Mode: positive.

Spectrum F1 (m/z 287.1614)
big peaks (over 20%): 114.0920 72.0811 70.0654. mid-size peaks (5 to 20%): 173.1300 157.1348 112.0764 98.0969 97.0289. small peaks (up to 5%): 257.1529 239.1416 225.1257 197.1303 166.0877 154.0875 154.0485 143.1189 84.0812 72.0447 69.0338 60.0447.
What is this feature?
Low-mass fragments fit 114.0920 C6H12NO+, 112.0764 C6H10NO+, 98.0969 C6H12N+, 97.0289 C5H5O2+, 72.0811 C4H10N+, 70.0654 C4H8N+. Commonly read as 70.0654 (proline immonium), though other structures fit. Formula candidates: C13H23N2O5+ (63% of fragment height). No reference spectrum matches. Elutes at 1.1 min.

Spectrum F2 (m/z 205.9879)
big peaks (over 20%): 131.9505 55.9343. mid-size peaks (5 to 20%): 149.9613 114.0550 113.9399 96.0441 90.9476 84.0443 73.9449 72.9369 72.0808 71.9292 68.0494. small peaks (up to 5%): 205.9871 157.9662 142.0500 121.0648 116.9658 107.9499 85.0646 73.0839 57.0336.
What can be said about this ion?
Reads as inorganic or metal-containing ion. Confidence 0.80. Elutes at 1.1 min.

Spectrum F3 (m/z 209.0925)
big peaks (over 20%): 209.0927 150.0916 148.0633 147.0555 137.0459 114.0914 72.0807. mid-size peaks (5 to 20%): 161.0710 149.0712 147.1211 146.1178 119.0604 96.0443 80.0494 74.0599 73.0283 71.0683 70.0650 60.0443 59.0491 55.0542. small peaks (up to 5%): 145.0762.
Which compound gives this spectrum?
Tentatively 1-imidazo[1,2-a]pyridin-3-ylpropane-1,2,3-triol, OCC(O)C(O)c1cnc2ccccn12 or a related isomer (C10H12N2O3, [M+H]+). Confidence 0.50. Elutes at 1.1 min.
Ranked candidates for C10H12N2O3 [M+H]+: 1-imidazo[1,2-a]pyridin-3-ylpropane-1,2,3-triol, OCC(O)C(O)c1cnc2ccccn12 (27%); 1-(1H-pyrrolo[2,3-b]pyridin-3-yl)propane-1,2,3-triol, OCC(O)C(O)c1c[nH]c2ncccc12 (3%); none of these (70%)
Assigned peaks: 55.0542 = C4H7+; 59.0491 = C3H7O+; 60.0443 = C2H6NO+; 70.0650 = C4H8N+; 72.0807 = C4H10N+; 73.0283 = C3H5O2+; 74.0599 = C3H8NO+; 80.0494 = C5H6N+; 96.0443 = C5H6NO+; 119.0604 = C7H7N2+ (loss of C3H6O3); 145.0762 = C9H9N2+ (loss of CH2O2 + H2O); 147.0555 = C8H7N2O+ (loss of C2H6O2); 148.0633 = C8H8N2O+•; 149.0712 = C8H9N2O+ (loss of C2H4O2); 150.0916 = C9H12NO+ (loss of CHNO2); 161.0710 = C9H9N2O+ (loss of CH4O2); 209.0927 = precursor

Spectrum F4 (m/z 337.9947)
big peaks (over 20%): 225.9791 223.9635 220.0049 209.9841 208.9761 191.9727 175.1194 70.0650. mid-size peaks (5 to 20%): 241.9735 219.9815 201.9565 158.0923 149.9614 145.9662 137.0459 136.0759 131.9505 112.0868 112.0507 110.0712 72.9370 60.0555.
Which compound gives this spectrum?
Probably not a sample metabolite as such: iron adduct ion, FeC10H10N4O6+. Confidence 0.67. Elutes at 1.1 min.

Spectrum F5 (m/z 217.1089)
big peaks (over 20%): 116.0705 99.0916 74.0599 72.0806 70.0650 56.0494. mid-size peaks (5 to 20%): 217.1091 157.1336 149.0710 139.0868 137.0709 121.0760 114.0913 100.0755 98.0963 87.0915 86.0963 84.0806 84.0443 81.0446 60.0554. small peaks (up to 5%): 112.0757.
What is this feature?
Low-mass fragments fit 157.1336 C8H17N2O+, 139.0868 C7H11N2O+, 137.0709 C7H9N2O+, 121.0760 C7H9N2+, 114.0913 C6H12NO+, 100.0755 C5H10NO+, 99.0916 C5H11N2+, 98.0963 C6H12N+, 87.0915 C4H11N2+, 86.0963 C5H12N+, 84.0806 C5H10N+, 84.0443 C4H6NO+, 81.0446 C4H5N2+, 74.0599 C3H8NO+, 72.0806 C4H10N+, 70.0650 C4H8N+, 56.0494 C3H6N+. Commonly read as 84.0806 (lysine or pipecolate immonium), 70.0650 (proline immonium), though other structures fit. No formula scored well. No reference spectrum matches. Elutes at 1.1 min.

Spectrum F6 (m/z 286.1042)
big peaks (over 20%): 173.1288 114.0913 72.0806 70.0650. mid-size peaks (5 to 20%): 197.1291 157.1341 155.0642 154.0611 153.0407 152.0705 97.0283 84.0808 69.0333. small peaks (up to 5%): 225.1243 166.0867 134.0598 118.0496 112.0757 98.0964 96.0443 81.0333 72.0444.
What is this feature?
Low-mass fragments fit 154.0611 C6H8N3O2+, 152.0705 C8H10NO2+, 114.0913 C6H12NO+, 97.0283 C5H5O2+, 84.0808 C5H10N+, 72.0806 C4H10N+, 70.0650 C4H8N+, 69.0333 C4H5O+. Commonly read as 70.0650 (proline immonium), though other structures fit. Formula candidates: C11H16N3O6+ (73% of fragment height). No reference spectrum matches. Elutes at 1.1 min.

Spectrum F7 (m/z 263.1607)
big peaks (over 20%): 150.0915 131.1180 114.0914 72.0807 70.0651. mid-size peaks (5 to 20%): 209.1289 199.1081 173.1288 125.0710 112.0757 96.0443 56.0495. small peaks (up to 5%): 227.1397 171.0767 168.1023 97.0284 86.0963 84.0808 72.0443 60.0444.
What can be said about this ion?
C11H23N2O5+; most likely C11H22N2O5 as [M+H]+. No structure assigned. Confidence 0.86. Elutes at 1.1 min.
Assigned peaks: 56.0495 = C3H6N+; 70.0651 = C4H8N+; 72.0443 = C3H6NO+; 72.0807 = C4H10N+; 96.0443 = C5H6NO+; 112.0757 = C6H10NO+; 114.0914 = C6H12NO+; 125.0710 = C6H9N2O+; 131.1180 = C6H15N2O+; 150.0915 = C9H12NO+; 173.1288 = C8H17N2O2+ (loss of C3H6O3); 199.1081 = C9H15N2O3+ (loss of C2H8O2); 209.1289 = C11H17N2O2+ (loss of 3 H2O)

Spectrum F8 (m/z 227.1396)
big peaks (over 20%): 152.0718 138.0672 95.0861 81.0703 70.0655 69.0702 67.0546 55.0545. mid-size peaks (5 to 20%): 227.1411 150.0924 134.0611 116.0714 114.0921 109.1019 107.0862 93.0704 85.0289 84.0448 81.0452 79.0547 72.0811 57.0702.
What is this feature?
Tentative composition C11H19N2O3+. Confidence 0.87. Elutes at 1.1 min.
Ranked candidates for C11H18N2O3 [M+H]+: pentobarbital, CCCC(C)C1(CC)C(=O)NC(=O)NC1=O (25%); none of these (75%)
Assigned peaks: 55.0545 = C4H7+; 57.0702 = C4H9+; 67.0546 = C5H7+; 69.0702 = C5H9+; 70.0655 = C4H8N+; 72.0811 = C4H10N+; 79.0547 = C6H7+; 81.0452 = C4H5N2+; 81.0703 = C6H9+; 84.0448 = C4H6NO+; 85.0289 = C4H5O2+; 93.0704 = C7H9+; 95.0861 = C7H11+; 107.0862 = C8H11+; 109.1019 = C8H13+; 114.0921 = C6H12NO+; 116.0714 = C5H10NO2+; 138.0672 = C8H10O2+•; 227.1411 = precursor

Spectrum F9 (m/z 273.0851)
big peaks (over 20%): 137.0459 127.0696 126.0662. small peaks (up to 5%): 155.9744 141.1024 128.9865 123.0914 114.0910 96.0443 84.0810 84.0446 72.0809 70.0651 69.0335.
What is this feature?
Low-mass fragments fit 137.0459 C5H5N4O+, 126.0662 C5H8N3O+. No formula scored well. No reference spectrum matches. Elutes at 1.1 min.

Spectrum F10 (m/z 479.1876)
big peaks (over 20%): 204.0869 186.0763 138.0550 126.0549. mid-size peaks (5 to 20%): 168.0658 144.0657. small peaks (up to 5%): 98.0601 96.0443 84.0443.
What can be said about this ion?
Likely (NAG)(NAM)-None, CC(=O)NC1C(OC2C(CO)OC(O)C(NC(C)=O)C2OC(C)C(=O)O)OC(CO)C(O)C1O or a close isomer (C19H32N2O13, [M+H-H2O]+). Class: Organooxygen compounds. Confidence 0.82. Elutes at 1.1 min.
Ranked candidates: (NAG)(NAM)-None, CC(=O)NC1C(OC2C(CO)OC(O)C(NC(C)=O)C2OC(C)C(=O)O)OC(CO)C(O)C1O as [M+H-H2O]+ (48%); (NAG)(anNAM)-None, CC(=O)NC1C(OC2C3COC(O3)C(NC(C)=O)C2OC(C)C(=O)O)OC(CO)C(O)C1O as [M+H]+ (7%); beta-MurNAc-(1->4)-GlcpNAc, CC(=O)NC1C(O)OC(CO)C(OC2OC(CO)C(O)C(OC(C)C(=O)O)C2NC(C)=O)C1O as [M+H-H2O]+ (7%); CC(=O)NC1C(OC(=O)C(C)OC2C(O)C(CO)OC(O)C2NC(C)=O)OC(CO)C(O)C1O as [M+H-H2O]+ (3%); none of these (35%)
Assigned peaks: 84.0443 = C4H6NO+; 96.0443 = C5H6NO+; 126.0549 = C6H8NO2+; 138.0550 = C7H8NO2+; 144.0657 = C6H10NO3+; 168.0658 = C8H10NO3+; 186.0763 = C8H12NO4+; 204.0869 = C8H14NO5+

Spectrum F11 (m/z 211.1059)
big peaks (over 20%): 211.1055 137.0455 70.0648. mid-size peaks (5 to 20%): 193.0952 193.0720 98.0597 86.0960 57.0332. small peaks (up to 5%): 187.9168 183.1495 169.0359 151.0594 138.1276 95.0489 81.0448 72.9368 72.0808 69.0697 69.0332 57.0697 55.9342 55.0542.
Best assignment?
Tentative composition C8H16N2NaO3+. This spectrum alone may not be enough to confirm it. Confidence 0.57. Elutes at 1.1 min.
Assigned peaks: 55.0542 = C4H7+; 57.0332 = C3H5O+; 57.0697 = C4H9+; 69.0332 = C4H5O+; 70.0648 = C4H8N+; 72.0808 = C4H10N+; 81.0448 = C4H5N2+; 86.0960 = C5H12N+; 95.0489 = C6H7O+; 98.0597 = C5H8NO+; 193.0952 = C8H14N2NaO2+ (loss of H2O); 211.1055 = precursor

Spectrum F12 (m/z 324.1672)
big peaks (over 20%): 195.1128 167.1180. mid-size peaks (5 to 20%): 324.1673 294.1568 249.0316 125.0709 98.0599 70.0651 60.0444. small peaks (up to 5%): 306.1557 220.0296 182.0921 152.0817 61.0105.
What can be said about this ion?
C14H22N5O4+; most likely C14H21N5O4 as [M+H]+. No structure assigned. Confidence 0.76. Elutes at 1.2 min.
Assigned peaks: 60.0444 = C2H6NO+; 70.0651 = C4H8N+; 98.0599 = C5H8NO+; 125.0709 = C6H9N2O+; 167.1180 = C9H15N2O+; 195.1128 = C10H15N2O2+; 294.1568 = C13H20N5O3+ (loss of CH2O); 324.1673 = precursor

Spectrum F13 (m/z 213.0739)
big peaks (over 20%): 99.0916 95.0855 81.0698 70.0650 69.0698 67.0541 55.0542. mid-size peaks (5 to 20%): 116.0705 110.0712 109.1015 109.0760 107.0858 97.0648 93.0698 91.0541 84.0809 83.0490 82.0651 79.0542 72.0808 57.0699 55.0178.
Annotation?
Low-mass fragments fit 110.0712 C5H8N3+, 109.0760 C6H9N2+, 97.0648 C6H9O+, 95.0855 C7H11+, 93.0698 C7H9+, 91.0541 C7H7+, 83.0490 C5H7O+, 82.0651 C5H8N+, 81.0698 C6H9+, 79.0542 C6H7+, 70.0650 C4H8N+, 69.0698 C5H9+, 67.0541 C5H7+, 57.0699 C4H9+, 55.0542 C4H7+, 55.0178 C3H3O+. Commonly read as 70.0650 (proline immonium), though other structures fit. No formula scored well. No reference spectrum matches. Elutes at 1.2 min.

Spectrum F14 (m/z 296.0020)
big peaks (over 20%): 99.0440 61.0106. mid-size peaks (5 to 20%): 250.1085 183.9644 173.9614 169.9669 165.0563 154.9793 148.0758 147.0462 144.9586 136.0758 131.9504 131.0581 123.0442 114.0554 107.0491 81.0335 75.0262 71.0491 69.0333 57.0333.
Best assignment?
Low-mass fragments fit 81.0335 C5H5O+, 71.0491 C4H7O+, 69.0333 C4H5O+, 57.0333 C3H5O+. No formula scored well. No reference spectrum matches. Elutes at 1.2 min.

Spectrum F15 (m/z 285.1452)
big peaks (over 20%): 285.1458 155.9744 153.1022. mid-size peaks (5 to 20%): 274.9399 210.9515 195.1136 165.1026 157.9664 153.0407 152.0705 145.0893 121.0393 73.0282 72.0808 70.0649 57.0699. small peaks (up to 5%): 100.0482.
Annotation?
Neutral losses: C5H8O4 to 153.1022. Low-mass fragments fit 165.1026 C9H13N2O+, 153.1022 C8H13N2O+, 152.0705 C8H10NO2+, 73.0282 C3H5O2+, 72.0808 C4H10N+, 70.0649 C4H8N+, 57.0699 C4H9+. Commonly read as 70.0649 (proline immonium), though other structures fit. No formula scored well. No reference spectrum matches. Elutes at 1.2 min.

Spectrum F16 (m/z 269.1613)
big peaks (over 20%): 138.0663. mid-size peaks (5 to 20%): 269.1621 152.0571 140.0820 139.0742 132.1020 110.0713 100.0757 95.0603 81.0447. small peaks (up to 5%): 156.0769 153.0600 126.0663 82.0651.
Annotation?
Tentative composition C12H21N4O3+. Class: Diazines. Confidence 0.69. Elutes at 1.2 min.
Assigned peaks: 81.0447 = C4H5N2+; 95.0603 = C5H7N2+; 100.0757 = C5H10NO+; 110.0713 = C5H8N3+; 132.1020 = C6H14NO2+; 138.0663 = C6H8N3O+; 139.0742 = C6H9N3O+•; 140.0820 = C6H10N3O+; 269.1621 = precursor

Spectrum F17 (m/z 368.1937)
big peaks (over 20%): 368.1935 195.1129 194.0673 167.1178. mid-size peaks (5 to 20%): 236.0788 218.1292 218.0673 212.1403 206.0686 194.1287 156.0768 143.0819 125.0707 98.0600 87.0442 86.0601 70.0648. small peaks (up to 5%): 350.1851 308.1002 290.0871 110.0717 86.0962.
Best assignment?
Tentative composition C16H26N5O5+. Confidence 0.58. Elutes at 1.2 min.
Assigned peaks: 70.0648 = C4H8N+; 86.0601 = C4H8NO+; 86.0962 = C5H12N+; 87.0442 = C4H7O2+; 98.0600 = C5H8NO+; 110.0717 = C5H8N3+; 125.0707 = C6H9N2O+; 143.0819 = C6H11N2O2+; 156.0768 = C6H10N3O2+; 167.1178 = C9H15N2O+; 194.0673 = C7H8N5O2+; 194.1287 = C10H16N3O+; 195.1129 = C10H15N2O2+; 218.1292 = C12H16N3O+; 368.1935 = precursor

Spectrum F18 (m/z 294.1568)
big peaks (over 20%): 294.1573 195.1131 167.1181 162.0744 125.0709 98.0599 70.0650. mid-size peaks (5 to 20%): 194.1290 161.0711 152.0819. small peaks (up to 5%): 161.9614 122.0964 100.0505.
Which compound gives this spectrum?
Low-mass fragments fit 167.1181 C9H15N2O+, 152.0819 C7H10N3O+, 125.0709 C6H9N2O+, 98.0599 C5H8NO+, 70.0650 C4H8N+. Commonly read as 70.0650 (proline immonium), though other structures fit. Formula candidates: C13H20N5O3+ (96% of fragment height). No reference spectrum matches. Elutes at 1.2 min.

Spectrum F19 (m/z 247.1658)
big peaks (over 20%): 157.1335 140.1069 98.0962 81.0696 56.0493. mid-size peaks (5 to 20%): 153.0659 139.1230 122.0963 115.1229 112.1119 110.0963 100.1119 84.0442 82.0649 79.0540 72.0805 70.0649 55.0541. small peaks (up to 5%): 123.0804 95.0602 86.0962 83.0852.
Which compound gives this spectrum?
C11H23N2O4+; most likely C11H22N2O4 as [M+H]+. No structure assigned. Confidence 0.83. Elutes at 1.2 min.
Assigned peaks: 55.0541 = C4H7+; 56.0493 = C3H6N+; 70.0649 = C4H8N+; 72.0805 = C4H10N+; 79.0540 = C6H7+; 81.0696 = C6H9+; 82.0649 = C5H8N+; 83.0852 = C6H11+; 84.0442 = C4H6NO+; 86.0962 = C5H12N+; 95.0602 = C5H7N2+; 98.0962 = C6H12N+; 100.1119 = C6H14N+; 110.0963 = C7H12N+; 112.1119 = C7H14N+; 115.1229 = C6H15N2+; 122.0963 = C8H12N+; 139.1230 = C8H15N2+; 140.1069 = C8H14NO+; 157.1335 = C8H17N2O+ (loss of C3H6O3)

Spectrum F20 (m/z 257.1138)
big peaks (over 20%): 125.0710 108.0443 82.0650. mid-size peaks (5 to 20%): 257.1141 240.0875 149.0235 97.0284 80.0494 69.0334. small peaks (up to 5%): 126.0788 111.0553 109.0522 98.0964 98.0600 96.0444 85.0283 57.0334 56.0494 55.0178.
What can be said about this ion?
Tentatively 1-(beta-Ribofuranosyl)-1,4-dihydronicotinamide, NC(=O)C1=CN(C2OC(CO)C(O)C2O)C=CC1 (C11H16N2O5, [M+H]+). Confidence 0.52. Elutes at 1.2 min.
Ranked candidates for C11H16N2O5 [M+H]+: 1-(beta-Ribofuranosyl)-1,4-dihydronicotinamide, NC(=O)C1=CN(C2OC(CO)C(O)C2O)C=CC1 (52%); none of these (48%)
Assigned peaks: 69.0334 = C4H5O+; 80.0494 = C5H6N+; 82.0650 = C5H8N+; 85.0283 = C4H5O2+; 96.0444 = C5H6NO+; 97.0284 = C5H5O2+; 108.0443 = C6H6NO+; 125.0710 = C6H9N2O+; 149.0235 = C8H5O3+; 240.0875 = C11H14NO5+ (loss of NH3); 257.1141 = precursor

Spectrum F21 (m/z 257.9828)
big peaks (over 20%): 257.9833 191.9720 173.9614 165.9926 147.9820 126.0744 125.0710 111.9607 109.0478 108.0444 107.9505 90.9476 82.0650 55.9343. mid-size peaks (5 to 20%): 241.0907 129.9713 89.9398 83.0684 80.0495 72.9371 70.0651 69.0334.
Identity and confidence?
No formula scored well. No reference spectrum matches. Elutes at 1.2 min.

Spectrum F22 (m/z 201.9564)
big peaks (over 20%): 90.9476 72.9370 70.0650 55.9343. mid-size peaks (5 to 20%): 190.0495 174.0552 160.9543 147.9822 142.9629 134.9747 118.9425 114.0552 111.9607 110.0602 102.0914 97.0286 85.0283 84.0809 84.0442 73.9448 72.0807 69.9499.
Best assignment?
Reads as inorganic or metal-containing ion. This scan alone may not settle the call. Confidence 0.78. Elutes at 1.2 min.

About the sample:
Species: Burkholderia
Acquired on: Orbitrap ID-X
Preparation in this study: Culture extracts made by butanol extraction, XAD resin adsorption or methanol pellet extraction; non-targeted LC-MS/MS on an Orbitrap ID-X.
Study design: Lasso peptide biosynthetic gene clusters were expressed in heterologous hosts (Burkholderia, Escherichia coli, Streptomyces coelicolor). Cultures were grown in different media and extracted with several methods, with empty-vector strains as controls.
Method: Orbitrap ID-X LC-MS/MS
Extract: butanol
Medium: M20
Data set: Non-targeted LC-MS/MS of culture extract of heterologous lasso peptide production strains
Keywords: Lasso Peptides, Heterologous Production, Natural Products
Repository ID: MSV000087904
